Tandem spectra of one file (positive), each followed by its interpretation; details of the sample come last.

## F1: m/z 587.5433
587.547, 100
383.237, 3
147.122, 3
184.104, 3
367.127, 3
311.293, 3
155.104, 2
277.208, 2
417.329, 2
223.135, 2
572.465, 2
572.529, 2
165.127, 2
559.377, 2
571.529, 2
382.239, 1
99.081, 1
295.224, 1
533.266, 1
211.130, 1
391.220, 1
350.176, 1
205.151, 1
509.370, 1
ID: The ion is C36H72N2NaO2+. Another ion of the same compound would help confirm this. Retention time: 179 s.

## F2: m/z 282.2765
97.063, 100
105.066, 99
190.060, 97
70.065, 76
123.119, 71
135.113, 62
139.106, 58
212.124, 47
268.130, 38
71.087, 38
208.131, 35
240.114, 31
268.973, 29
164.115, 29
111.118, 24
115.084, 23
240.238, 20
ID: The ion is C18H36NO+. This scan alone may not settle the call. Much of the strong signal is not assigned to this ion. Retention time: 182 s.

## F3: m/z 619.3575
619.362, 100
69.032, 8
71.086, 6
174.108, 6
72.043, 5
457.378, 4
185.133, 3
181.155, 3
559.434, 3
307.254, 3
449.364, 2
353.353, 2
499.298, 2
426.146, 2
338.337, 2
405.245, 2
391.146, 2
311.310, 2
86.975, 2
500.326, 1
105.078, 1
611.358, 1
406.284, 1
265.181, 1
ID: By mass alone: 72.043 C3H6NO+, 71.086 C5H11+. No formula scored well. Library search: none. Retention time: 184 s.

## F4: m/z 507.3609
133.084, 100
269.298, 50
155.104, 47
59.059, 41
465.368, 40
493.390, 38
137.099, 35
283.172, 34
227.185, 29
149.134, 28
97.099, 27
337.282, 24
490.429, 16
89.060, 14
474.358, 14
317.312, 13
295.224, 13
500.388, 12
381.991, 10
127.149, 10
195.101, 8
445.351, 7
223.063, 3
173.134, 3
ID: By mass alone: 127.149 C9H19+, 97.099 C7H13+, 89.060 C4H9O2+, 59.059 C2H7N2+. No formula scored well. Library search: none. Retention time: 184 s.

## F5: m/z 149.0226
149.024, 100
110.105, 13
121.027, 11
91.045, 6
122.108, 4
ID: Mass differences fit CO to 121.027. Best ion formula, uncertain: C8H5O3+. Retention time: 189 s.

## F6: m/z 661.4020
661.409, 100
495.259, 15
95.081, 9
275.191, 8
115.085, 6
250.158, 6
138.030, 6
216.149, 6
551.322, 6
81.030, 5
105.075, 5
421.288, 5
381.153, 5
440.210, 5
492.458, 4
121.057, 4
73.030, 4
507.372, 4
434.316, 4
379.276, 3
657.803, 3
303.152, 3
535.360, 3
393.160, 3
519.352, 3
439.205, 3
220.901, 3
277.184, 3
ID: By mass alone: 115.085 C5H11N2O+, 73.030 C3H5O2+. No formula scored well. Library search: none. Retention time: 193 s.

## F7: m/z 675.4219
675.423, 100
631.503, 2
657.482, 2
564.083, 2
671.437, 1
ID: Best ion formula, uncertain: C40H60NaO7+. This scan alone may not settle the call. Retention time: 197 s.

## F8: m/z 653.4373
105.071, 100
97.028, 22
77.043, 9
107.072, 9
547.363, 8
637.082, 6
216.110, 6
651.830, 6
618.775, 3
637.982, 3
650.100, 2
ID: Best ion formula, uncertain: C40H61O7+. Another ion of the same compound would help confirm this. Retention time: 197 s.

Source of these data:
Sample origin: Antarctic bacteria
Mass spectrometer: Agilent QTOF
Study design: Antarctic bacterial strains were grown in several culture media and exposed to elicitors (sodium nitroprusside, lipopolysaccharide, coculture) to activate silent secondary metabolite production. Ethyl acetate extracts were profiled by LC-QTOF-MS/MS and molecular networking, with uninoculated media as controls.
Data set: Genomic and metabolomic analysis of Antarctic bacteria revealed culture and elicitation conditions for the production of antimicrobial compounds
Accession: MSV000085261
